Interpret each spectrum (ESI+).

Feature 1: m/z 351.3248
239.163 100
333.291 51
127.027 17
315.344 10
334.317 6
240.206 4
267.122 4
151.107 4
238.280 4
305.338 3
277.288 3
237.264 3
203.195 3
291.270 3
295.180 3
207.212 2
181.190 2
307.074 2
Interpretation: Ion formula probably C19H39N6+. A better scan would help confirm this. Some main peaks are unassigned, so the spectrum may be mixed. It comes off at 1325 s.

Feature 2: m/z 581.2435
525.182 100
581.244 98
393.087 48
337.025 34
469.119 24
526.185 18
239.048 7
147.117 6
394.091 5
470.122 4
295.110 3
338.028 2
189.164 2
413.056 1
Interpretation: Mass differences fit C4H8 to 525.182. Fragments with one fitting formula: 147.117 C11H15+. Formula: undetermined. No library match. It comes off at 1356 s.

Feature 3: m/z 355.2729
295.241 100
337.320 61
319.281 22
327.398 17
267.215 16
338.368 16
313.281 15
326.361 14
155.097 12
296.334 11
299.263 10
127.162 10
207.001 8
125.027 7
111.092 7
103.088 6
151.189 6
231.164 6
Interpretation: Likely siloxane background ion. A better scan would help confirm this. Confidence 0.93. It comes off at 1494 s.

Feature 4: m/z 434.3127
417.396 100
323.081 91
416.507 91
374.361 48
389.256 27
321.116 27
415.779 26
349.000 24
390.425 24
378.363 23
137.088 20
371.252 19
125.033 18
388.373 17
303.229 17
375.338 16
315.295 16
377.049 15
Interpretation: Mass differences fit C2H7N to 389.256. Formula: undetermined. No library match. It comes off at 1638 s.

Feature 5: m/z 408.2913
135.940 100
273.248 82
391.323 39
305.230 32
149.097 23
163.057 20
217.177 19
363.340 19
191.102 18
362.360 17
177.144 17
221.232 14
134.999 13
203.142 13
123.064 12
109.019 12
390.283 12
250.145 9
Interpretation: The ion is C24H42NO2S+. A better scan would help confirm this. Some main peaks are unassigned, so the spectrum may be mixed. It comes off at 1662 s.

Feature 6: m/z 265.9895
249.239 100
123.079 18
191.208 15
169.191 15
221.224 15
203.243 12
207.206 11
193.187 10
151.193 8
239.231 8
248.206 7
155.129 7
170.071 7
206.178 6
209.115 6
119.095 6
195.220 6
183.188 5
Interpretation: Likely inorganic or metal-containing ion. A better scan would help confirm this. Confidence 0.78. It comes off at 2019 s.

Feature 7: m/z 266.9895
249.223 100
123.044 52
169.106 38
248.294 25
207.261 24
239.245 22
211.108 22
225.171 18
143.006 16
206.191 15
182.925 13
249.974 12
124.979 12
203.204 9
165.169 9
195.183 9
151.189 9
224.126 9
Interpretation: Likely inorganic or metal-containing ion. A better scan would help confirm this. Confidence 0.78. It comes off at 2130 s.

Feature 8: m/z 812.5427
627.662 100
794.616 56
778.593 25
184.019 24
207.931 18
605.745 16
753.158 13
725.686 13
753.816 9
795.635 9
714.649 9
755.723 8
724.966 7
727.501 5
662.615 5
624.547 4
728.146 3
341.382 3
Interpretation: Ion formula probably C44H79NO10P+. Some main peaks are unassigned, so the spectrum may be mixed. It comes off at 2166 s.

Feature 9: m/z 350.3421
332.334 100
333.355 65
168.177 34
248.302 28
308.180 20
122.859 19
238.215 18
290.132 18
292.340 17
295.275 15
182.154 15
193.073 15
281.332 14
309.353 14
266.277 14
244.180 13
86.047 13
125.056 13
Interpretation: Ion formula probably C23H44NO+. A better scan would help confirm this. It comes off at 2303 s.

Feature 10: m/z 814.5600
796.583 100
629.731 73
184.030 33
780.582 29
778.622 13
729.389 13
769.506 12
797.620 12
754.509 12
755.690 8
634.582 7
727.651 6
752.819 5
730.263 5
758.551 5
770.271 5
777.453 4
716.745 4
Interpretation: Ion formula probably C44H81NO10P+. Some main peaks are unassigned, so the spectrum may be mixed. It comes off at 2491 s.

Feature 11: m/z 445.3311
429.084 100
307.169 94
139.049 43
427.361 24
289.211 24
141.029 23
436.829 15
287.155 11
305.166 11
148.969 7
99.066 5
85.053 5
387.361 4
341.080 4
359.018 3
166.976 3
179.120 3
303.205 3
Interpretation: Fragments with one fitting formula: 141.029 C5H5N2O3+, 99.066 C3H7N4+. Formula: undetermined. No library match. It comes off at 2515 s.

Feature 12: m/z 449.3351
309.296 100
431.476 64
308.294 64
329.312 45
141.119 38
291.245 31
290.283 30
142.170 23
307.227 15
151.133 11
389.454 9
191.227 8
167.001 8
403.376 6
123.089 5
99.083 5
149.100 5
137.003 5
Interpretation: Ion formula probably C26H45N2O4+. A better scan would help confirm this. Some main peaks are unassigned, so the spectrum may be mixed. It comes off at 2611 s.

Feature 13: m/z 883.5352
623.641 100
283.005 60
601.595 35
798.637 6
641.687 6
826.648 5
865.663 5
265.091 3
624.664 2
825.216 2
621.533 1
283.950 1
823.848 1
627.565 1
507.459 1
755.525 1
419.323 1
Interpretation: Ion formula probably C45H81NaO13P+. A better scan would help confirm this. Some main peaks are unassigned, so the spectrum may be mixed. It comes off at 2716 s.

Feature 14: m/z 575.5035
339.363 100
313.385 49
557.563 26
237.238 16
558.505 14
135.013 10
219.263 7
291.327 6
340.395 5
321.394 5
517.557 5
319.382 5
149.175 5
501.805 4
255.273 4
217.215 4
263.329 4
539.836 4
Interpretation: Ion formula probably C37H67O4+. It comes off at 2739 s.

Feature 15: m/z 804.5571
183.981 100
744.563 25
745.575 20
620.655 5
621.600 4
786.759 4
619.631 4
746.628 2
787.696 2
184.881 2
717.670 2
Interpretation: Ion formula probably C46H79NO8P+. A better scan would help confirm this. Some main peaks are unassigned, so the spectrum may be mixed. It comes off at 3012 s.

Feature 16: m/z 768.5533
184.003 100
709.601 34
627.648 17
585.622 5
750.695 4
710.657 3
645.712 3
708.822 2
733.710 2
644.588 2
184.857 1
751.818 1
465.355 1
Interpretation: Ion formula probably C43H79NO8P+. Likely class: Glycerophospholipids. Confidence 0.77. It comes off at 3073 s.

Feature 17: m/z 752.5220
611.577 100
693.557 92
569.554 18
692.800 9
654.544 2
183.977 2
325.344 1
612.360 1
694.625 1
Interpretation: Ion formula probably C42H75NO8P+. A better scan would help confirm this. It comes off at 3155 s.

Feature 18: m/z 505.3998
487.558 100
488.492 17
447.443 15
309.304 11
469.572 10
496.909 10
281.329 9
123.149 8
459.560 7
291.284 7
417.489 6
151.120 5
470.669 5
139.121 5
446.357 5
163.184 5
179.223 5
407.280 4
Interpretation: Ion formula probably C30H53N2O4+. A better scan would help confirm this. It comes off at 3600 s.

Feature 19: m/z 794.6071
184.074 100 C5H15NO4P+
264.269 43 C18H34N+
292.300 12 C20H38N+
146.982 5
252.269 5 C17H34N+
282.279 4 C18H36NO+
361.274 4 C23H37O3+
125.000 3
735.530 3
589.558 2
336.363 2
434.339 2
616.640 2
611.542 2
280.299 2
95.085 1
185.077 1
119.086 1
Interpretation: Likely formula C46H84NO7P ([M+H]+, ion C46H85NO7P+). Likely class: Glycerophospholipids. Confidence 0.82. It comes off at 3794 s.

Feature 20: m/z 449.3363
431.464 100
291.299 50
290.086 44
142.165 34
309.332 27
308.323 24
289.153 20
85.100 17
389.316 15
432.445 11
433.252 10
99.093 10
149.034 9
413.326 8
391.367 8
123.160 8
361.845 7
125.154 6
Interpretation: Mass differences fit C2H4O2 to 389.316. Fragments with one fitting formula: 85.100 C6H13+. Formula: undetermined. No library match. It comes off at 3885 s.

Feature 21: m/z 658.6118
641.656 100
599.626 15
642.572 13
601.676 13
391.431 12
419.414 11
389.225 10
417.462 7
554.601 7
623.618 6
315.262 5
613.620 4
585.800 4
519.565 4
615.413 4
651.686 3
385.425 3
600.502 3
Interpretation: Ion formula probably C41H81NNaO3+. This ion alone may not settle the call. It comes off at 3899 s.

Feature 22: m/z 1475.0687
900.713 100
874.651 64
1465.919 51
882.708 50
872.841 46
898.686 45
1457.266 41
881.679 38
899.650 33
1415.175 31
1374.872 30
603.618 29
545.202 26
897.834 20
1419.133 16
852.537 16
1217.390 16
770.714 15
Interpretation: Ion formula probably C81H154NO17P2+. Some main peaks are unassigned, so the spectrum may be mixed. It comes off at 4073 s.

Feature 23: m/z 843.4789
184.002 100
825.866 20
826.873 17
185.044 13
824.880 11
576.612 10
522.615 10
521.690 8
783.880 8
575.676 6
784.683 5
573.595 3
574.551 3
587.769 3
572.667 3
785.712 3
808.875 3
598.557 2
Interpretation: Ion formula probably C41H64N9O10+. What was isolated is the M+1 isotope of that ion. It comes off at 4128 s.

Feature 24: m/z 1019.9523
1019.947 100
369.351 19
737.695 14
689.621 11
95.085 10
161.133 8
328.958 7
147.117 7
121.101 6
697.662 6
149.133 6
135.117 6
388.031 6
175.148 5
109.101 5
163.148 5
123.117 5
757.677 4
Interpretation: Fragments with one fitting formula: 163.148 C12H19+, 161.133 C12H17+, 149.133 C11H17+, 147.117 C11H15+, 135.117 C10H15+, 123.117 C9H15+, 121.101 C9H13+, 109.101 C8H13+, 95.085 C7H11+. Formula: undetermined. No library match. It comes off at 4406 s.

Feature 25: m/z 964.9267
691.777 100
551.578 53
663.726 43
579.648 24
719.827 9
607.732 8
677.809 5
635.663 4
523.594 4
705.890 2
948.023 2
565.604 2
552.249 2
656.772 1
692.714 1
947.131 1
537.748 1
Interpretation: Ion formula probably C61H122NO6+. It comes off at 4472 s.

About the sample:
Species: Homo sapiens
Instrument: LTQ Orbitrap Velos
Material: primary lung fibroblasts
Time: 36 h
Treatment: icMERS-CoV infection
Method: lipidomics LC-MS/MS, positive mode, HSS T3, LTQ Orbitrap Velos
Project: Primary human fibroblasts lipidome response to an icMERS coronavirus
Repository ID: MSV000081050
